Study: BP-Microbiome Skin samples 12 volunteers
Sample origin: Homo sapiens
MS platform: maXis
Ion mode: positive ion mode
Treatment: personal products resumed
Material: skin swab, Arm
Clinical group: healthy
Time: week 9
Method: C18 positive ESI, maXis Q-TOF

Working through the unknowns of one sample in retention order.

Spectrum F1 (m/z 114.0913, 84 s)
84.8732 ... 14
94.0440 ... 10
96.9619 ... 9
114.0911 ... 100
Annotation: Tentative composition C6H12NO+.

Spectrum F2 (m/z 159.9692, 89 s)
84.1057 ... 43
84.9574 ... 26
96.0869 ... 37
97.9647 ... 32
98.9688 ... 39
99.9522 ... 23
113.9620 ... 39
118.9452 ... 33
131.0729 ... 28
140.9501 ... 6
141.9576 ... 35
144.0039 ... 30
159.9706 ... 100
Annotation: Losses from the precursor: H2O to 141.9576. Tentative composition C4H2NO4S+. A better scan would help confirm this. Some main peaks are unassigned, so the spectrum may be mixed.

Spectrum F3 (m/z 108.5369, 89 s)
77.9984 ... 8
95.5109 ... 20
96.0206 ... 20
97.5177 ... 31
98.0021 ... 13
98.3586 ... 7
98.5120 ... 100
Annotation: Likely inorganic or metal-containing ion. A better scan would help confirm this.

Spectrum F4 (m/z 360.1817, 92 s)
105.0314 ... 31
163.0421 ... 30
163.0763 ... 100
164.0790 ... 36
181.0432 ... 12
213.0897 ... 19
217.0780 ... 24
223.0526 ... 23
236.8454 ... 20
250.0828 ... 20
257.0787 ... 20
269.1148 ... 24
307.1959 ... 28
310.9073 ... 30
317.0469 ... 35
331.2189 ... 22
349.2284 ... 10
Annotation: Tentative composition C20H26NO5+. A better scan would help confirm this. Some main peaks are unassigned, so the spectrum may be mixed.

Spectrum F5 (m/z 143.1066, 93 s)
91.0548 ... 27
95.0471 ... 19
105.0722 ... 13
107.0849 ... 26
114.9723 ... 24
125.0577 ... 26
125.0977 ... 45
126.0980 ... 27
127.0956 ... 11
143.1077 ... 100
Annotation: Losses from the precursor: 2 H2O to 107.0849. Fragments: 107.0849 C8H11+, 91.0548 C7H7+. C8H15O2+; most likely C8H14O2 as [M+H]+. No structure assigned.

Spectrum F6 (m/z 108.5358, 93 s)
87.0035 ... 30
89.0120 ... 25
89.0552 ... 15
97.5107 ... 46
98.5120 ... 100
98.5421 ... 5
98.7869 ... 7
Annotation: Likely inorganic or metal-containing ion. A better scan would help confirm this.

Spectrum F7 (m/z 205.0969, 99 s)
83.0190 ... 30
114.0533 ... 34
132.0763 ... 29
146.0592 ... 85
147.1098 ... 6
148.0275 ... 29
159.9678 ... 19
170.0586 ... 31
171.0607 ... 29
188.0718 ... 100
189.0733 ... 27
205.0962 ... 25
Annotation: Losses from the precursor: H2O + NH3 to 170.0586. Peaks explained: 188.0718 C11H10NO2+, 170.0586 C11H8NO+, 146.0592 C9H8NO+. C11H13N2O2+; most likely C11H12N2O2 as [M+H]+. No structure assigned.
Ranked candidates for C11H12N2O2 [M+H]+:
  0.30 Tryptophan, NC(Cc1c[nH]c2ccccc12)C(=O)O
  0.07 2-(1H-indol-3-ylmethylamino)acetic acid, O=C(O)CNCc1c[nH]c2ccccc12
  0.63 other

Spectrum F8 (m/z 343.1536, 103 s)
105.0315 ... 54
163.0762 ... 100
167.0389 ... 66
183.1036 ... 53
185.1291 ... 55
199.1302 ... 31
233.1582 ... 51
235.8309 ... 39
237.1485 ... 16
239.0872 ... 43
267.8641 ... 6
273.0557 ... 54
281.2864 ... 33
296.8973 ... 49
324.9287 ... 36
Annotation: Tentative composition C20H23O5+. A better scan would help confirm this. Some main peaks are unassigned, so the spectrum may be mixed.

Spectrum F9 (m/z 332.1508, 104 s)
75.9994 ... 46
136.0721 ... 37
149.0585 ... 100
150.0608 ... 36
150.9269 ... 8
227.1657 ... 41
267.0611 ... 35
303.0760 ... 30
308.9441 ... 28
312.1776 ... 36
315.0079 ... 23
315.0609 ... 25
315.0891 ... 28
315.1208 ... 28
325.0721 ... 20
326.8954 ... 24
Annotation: Tentative composition C18H22NO5+. A better scan would help confirm this. Some main peaks are unassigned, so the spectrum may be mixed.

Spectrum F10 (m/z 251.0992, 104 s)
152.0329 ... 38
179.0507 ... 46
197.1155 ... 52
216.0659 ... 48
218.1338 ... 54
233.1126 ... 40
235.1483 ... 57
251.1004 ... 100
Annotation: Tentative composition C10H16N2NaO4+. Another ion of the same compound would help confirm this.

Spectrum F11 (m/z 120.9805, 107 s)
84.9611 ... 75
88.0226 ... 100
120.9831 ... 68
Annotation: Likely inorganic or metal-containing ion. A better scan would help confirm this.

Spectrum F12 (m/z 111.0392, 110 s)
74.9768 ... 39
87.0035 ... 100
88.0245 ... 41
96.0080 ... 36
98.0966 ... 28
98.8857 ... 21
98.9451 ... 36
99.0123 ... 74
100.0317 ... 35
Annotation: No confident match or formula.

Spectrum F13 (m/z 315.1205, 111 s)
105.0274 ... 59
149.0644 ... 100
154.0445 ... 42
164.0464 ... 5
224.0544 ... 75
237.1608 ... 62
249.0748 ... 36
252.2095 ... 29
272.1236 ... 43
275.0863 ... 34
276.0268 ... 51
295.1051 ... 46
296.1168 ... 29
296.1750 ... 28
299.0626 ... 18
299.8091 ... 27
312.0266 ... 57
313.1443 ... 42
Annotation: Tentative composition C18H19O5+. A better scan would help confirm this. Some main peaks are unassigned, so the spectrum may be mixed.

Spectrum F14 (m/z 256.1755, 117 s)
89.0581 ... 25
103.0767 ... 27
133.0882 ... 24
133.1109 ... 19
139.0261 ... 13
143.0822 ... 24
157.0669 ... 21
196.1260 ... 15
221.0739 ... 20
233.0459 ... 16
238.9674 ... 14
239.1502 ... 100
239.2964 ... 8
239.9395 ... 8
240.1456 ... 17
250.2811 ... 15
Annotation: Losses from the precursor: NH3 to 239.1502. The ion is C10H26NO6+. A better scan would help confirm this.

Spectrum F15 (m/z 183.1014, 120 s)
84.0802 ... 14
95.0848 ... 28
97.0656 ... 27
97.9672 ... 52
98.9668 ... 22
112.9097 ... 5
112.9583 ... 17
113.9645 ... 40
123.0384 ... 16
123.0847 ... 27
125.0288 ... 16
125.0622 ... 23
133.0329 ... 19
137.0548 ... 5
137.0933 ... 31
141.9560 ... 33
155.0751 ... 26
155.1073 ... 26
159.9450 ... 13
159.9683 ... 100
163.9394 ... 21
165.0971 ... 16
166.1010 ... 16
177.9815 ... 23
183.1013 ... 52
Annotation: Losses from the precursor: CO to 155.1073. Small ions: 97.0656 C6H9O+.

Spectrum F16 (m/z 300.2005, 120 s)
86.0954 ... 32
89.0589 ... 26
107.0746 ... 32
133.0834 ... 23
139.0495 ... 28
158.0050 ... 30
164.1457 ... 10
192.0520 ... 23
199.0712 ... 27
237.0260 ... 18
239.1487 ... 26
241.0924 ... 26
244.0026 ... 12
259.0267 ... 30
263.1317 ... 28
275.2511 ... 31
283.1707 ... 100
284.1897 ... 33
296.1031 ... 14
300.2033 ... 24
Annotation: The ion is C12H30NO7+. A better scan would help confirm this. Some main peaks are unassigned, so the spectrum may be mixed.

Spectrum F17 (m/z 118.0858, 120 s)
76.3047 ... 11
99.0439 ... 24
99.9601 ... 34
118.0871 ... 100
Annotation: Tentative composition C5H12NO2+. A better scan would help confirm this.

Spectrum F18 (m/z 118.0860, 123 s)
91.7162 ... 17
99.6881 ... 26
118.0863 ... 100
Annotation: Tentative composition C5H12NO2+. A better scan would help confirm this.

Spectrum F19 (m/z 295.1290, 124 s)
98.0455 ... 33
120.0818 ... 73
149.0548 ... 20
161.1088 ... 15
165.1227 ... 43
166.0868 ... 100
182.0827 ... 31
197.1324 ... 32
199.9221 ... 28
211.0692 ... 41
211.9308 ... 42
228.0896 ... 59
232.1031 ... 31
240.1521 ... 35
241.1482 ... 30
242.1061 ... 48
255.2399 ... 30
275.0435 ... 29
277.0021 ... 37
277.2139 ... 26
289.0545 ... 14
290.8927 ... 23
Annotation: Losses from the precursor: C5H7NO3 to 166.0868. The ion is C14H19N2O5+. A better scan would help confirm this.
